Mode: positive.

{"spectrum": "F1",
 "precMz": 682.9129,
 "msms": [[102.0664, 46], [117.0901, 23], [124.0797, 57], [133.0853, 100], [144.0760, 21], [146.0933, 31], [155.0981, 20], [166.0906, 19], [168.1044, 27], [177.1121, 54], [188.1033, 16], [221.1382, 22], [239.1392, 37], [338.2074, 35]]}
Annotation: By mass alone: 133.0853 C6H13O3+, 117.0901 C6H13O2+. Possible markers: 133.0853 (polyethylene glycol unit). It comes off at 9.0 min.

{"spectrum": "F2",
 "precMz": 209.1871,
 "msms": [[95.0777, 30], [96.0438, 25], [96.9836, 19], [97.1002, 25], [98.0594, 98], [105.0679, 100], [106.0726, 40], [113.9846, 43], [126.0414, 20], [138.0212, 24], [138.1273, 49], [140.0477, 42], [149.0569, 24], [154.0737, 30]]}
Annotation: By mass alone: 138.1273 C9H16N+, 97.1002 C7H13+. It comes off at 9.7 min.

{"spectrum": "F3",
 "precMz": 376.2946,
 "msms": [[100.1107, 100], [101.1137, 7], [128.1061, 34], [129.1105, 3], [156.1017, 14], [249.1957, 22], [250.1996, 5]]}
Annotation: By mass alone: 128.1061 C7H14NO+, 100.1107 C6H14N+. Ranked ion formulas (unconfirmed): C22H38N3O2+ (50% of fragment height). It comes off at 10.0 min.

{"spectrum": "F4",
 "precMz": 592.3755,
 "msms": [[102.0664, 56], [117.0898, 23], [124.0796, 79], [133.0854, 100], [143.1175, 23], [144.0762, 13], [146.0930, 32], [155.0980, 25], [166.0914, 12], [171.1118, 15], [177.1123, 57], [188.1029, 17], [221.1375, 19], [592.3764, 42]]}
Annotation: By mass alone: 133.0854 C6H13O3+. Possible markers: 133.0854 (polyethylene glycol unit). It comes off at 8.9 min.

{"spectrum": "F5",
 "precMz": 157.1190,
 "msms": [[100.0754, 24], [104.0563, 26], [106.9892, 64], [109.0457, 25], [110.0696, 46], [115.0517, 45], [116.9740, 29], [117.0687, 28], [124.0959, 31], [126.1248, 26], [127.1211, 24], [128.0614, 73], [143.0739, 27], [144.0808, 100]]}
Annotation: By mass alone: 127.1211 C7H15N2+, 110.0696 C5H8N3+, 100.0754 C5H10NO+. Possible markers: 110.0696 (histidine immonium). It comes off at 10.0 min.

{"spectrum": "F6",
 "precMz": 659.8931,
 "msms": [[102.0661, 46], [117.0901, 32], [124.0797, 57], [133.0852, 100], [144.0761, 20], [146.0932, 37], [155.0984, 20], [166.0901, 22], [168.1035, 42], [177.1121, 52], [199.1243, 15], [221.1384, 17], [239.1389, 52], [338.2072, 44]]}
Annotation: By mass alone: 133.0852 C6H13O3+, 117.0901 C6H13O2+. Possible markers: 133.0852 (polyethylene glycol unit). It comes off at 9.8 min.

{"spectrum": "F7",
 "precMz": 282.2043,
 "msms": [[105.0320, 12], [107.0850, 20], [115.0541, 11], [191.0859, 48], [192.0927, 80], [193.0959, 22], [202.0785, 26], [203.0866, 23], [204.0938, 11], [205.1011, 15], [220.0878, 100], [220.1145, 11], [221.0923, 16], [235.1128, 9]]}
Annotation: Best ion formula, uncertain: C16H28NO3+. Another ion of the same compound would help confirm this. Some main peaks are unassigned, so the spectrum may be mixed. It comes off at 9.0 min.

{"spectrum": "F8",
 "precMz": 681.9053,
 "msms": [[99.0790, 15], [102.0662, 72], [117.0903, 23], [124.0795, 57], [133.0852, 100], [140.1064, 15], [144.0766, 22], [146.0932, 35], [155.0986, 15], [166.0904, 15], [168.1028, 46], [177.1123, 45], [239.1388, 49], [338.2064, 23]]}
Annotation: By mass alone: 140.1064 C8H14NO+, 133.0852 C6H13O3+, 117.0903 C6H13O2+. Possible markers: 133.0852 (polyethylene glycol unit). It comes off at 10.0 min.

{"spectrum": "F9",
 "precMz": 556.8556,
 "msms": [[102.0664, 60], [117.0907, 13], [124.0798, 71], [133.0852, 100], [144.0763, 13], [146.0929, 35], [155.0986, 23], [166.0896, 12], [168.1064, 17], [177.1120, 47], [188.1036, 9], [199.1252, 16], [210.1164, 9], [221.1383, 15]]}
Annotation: By mass alone: 133.0852 C6H13O3+, 117.0907 C6H13O2+. Possible markers: 133.0852 (polyethylene glycol unit). It comes off at 9.1 min.

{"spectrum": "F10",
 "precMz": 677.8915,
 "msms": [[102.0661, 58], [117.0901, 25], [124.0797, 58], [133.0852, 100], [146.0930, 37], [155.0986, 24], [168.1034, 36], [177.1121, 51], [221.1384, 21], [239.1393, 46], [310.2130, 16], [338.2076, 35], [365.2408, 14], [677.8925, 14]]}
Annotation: By mass alone: 133.0852 C6H13O3+, 117.0901 C6H13O2+. Possible markers: 133.0852 (polyethylene glycol unit). It comes off at 10.2 min.

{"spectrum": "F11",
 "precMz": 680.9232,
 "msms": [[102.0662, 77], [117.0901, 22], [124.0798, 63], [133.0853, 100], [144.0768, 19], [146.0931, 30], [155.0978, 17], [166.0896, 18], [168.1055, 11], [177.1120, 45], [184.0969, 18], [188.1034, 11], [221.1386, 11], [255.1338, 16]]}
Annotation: By mass alone: 133.0853 C6H13O3+, 117.0901 C6H13O2+. Possible markers: 133.0853 (polyethylene glycol unit). It comes off at 9.9 min.

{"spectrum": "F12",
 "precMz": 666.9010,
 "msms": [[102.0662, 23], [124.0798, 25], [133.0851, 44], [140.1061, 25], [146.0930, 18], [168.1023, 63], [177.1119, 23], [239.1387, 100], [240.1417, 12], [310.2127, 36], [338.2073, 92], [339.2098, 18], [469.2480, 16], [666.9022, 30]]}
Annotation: By mass alone: 140.1061 C8H14NO+, 133.0851 C6H13O3+. Possible markers: 133.0851 (polyethylene glycol unit). It comes off at 10.1 min.

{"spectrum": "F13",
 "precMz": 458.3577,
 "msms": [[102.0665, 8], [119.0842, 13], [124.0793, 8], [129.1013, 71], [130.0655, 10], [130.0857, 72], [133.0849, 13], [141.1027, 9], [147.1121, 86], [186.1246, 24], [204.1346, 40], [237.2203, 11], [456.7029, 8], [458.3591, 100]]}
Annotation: By mass alone: 133.0849 C6H13O3+, 130.0857 C6H12NO2+, 119.0842 C9H11+. Possible markers: 133.0849 (polyethylene glycol unit). It comes off at 9.0 min.

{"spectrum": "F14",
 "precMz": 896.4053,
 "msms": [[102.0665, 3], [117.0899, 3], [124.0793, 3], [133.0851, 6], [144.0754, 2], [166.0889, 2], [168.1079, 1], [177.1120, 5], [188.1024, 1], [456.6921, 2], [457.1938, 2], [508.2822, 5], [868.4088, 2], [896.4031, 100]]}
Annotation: Precursor loses CO to 868.4088. By mass alone: 133.0851 C6H13O3+. Possible markers: 133.0851 (polyethylene glycol unit). It comes off at 9.9 min.

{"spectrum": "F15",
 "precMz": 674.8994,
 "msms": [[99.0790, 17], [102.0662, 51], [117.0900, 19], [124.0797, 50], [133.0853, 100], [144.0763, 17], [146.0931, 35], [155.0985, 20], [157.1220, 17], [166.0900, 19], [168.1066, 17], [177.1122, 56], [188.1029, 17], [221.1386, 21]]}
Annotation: By mass alone: 133.0853 C6H13O3+, 117.0900 C6H13O2+. Possible markers: 133.0853 (polyethylene glycol unit). It comes off at 9.2 min.

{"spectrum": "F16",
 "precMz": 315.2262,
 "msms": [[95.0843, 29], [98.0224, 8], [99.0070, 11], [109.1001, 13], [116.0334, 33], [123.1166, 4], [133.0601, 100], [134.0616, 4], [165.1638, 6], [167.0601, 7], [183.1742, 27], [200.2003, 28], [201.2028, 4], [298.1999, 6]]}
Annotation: Tentatively Asn-C12:0, CCCCCCCCCCCC(=O)NC(CC(N)=O)C(=O)O or a related isomer (C16H30N2O4, [M+H]+). Likely class: Carboxylic acids and derivatives. It comes off at 8.9 min.
Chance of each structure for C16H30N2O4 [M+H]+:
- Asn-C12:0, CCCCCCCCCCCC(=O)NC(CC(N)=O)C(=O)O (33%)
- other (67%)
Peaks:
- 298.1999 = C16H28NO4+ (loss of NH3)
- 133.0601 = C4H9N2O3+
- 123.1166 = C9H15+
- 116.0334 = C4H6NO3+
- 109.1001 = C8H13+
- 99.0070 = C4H3O3+
- 98.0224 = C4H4NO2+
- 95.0843 = C7H11+

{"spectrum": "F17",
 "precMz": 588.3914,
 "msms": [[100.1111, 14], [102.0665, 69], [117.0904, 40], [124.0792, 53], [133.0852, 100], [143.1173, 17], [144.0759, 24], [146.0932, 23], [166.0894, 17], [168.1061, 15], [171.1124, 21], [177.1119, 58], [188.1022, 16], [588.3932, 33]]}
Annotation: By mass alone: 143.1173 C7H15N2O+, 133.0852 C6H13O3+, 117.0904 C6H13O2+, 100.1111 C6H14N+. Possible markers: 133.0852 (polyethylene glycol unit). It comes off at 9.2 min.

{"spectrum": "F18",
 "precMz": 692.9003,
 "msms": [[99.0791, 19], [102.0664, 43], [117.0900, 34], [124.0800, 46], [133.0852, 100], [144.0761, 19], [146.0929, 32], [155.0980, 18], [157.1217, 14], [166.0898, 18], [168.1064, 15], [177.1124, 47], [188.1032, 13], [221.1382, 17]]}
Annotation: By mass alone: 157.1217 C9H17O2+, 133.0852 C6H13O3+, 117.0900 C6H13O2+. Possible markers: 133.0852 (polyethylene glycol unit). It comes off at 9.8 min.

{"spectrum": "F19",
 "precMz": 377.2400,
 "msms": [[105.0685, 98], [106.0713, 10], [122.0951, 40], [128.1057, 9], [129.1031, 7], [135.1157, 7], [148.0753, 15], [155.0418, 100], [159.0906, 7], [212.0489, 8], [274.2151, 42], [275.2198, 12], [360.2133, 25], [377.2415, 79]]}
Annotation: Precursor loses NH3 to 360.2133. By mass alone: 159.0906 C10H11N2+, 135.1157 C10H15+, 122.0951 C8H12N+, 105.0685 C8H9+. Ranked ion formulas (unconfirmed): C19H34N2NaO4+ (72% of fragment height). It comes off at 9.8 min.

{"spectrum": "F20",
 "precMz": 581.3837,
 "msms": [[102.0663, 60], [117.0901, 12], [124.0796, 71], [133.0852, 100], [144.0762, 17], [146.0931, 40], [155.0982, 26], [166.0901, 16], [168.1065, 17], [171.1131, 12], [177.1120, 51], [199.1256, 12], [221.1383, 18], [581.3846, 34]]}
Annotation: By mass alone: 133.0852 C6H13O3+, 117.0901 C6H13O2+. Possible markers: 133.0852 (polyethylene glycol unit). It comes off at 8.8 min.

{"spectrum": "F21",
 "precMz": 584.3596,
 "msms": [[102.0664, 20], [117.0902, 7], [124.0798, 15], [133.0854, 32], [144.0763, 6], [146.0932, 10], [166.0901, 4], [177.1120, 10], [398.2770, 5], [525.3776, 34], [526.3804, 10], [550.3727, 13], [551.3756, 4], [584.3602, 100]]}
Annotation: By mass alone: 133.0854 C6H13O3+, 117.0902 C6H13O2+. Possible markers: 133.0854 (polyethylene glycol unit). It comes off at 10.0 min.

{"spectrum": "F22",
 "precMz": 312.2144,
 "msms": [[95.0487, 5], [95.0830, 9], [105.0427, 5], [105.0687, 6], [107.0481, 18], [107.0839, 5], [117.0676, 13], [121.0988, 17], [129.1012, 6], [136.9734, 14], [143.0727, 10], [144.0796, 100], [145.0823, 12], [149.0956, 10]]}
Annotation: By mass alone: 149.0956 C10H13O+, 107.0839 C8H11+, 105.0687 C8H9+. Ranked ion formulas (unconfirmed): C17H30NO4+ (43% of fragment height). It comes off at 9.5 min.

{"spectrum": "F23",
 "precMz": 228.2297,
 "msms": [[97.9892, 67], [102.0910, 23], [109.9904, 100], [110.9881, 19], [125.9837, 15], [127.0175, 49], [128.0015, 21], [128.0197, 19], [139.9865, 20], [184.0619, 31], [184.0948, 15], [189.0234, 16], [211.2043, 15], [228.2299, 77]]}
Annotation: Unassigned. It comes off at 10.1 min.

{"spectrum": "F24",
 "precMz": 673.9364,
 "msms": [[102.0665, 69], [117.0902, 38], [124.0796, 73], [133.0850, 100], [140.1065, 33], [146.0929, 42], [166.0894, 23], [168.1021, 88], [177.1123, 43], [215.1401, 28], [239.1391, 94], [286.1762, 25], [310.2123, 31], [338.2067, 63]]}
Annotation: By mass alone: 140.1065 C8H14NO+, 133.0850 C6H13O3+, 117.0902 C6H13O2+. Possible markers: 133.0850 (polyethylene glycol unit). It comes off at 9.6 min.

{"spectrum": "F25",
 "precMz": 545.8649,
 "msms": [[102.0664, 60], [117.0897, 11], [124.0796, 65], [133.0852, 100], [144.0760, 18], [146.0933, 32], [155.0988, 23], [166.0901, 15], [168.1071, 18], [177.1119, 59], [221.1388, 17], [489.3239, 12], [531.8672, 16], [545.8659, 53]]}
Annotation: By mass alone: 133.0852 C6H13O3+. Possible markers: 133.0852 (polyethylene glycol unit). It comes off at 9.0 min.

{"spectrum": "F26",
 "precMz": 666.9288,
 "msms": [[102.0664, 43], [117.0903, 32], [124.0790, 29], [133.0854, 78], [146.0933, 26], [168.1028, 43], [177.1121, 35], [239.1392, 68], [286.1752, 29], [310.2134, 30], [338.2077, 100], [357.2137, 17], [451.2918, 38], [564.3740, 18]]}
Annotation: By mass alone: 133.0854 C6H13O3+, 117.0903 C6H13O2+. Possible markers: 133.0854 (polyethylene glycol unit). It comes off at 9.2 min.

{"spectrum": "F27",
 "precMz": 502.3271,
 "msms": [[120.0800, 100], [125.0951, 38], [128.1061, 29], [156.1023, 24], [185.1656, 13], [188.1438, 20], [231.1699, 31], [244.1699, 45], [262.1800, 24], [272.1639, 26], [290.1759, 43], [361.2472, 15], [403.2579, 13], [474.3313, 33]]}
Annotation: Precursor loses CO to 474.3313. By mass alone: 128.1061 C7H14NO+, 125.0951 C8H13O+, 120.0800 C8H10N+. Possible markers: 120.0800 (phenylalanine immonium). It comes off at 10.2 min.

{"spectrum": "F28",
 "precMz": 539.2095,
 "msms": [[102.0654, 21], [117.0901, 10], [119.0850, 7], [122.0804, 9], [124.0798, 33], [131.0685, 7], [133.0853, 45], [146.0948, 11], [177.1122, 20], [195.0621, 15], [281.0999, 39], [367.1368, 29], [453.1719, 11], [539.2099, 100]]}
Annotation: By mass alone: 146.0948 C10H12N+, 133.0853 C6H13O3+, 122.0804 C4H12NO3+, 119.0850 C9H11+, 117.0901 C6H13O2+. Possible markers: 133.0853 (polyethylene glycol unit). It comes off at 9.2 min.

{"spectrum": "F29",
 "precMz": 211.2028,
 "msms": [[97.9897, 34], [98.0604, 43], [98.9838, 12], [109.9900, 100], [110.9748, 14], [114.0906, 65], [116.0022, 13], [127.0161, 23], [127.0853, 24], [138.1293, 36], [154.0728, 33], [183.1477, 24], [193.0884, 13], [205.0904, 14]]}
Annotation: No confident match or formula. It comes off at 10.1 min.

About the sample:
Organism or sample type: Photorhabdus or Xenorhabdus
MS platform: impact
Preparation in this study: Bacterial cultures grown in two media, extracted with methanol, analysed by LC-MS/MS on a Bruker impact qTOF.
Extract: methanol
Method: Bruker impact qTOF LC-MS/MS
Material: bacterial culture extract
Project: PhotoXeno Thai screen
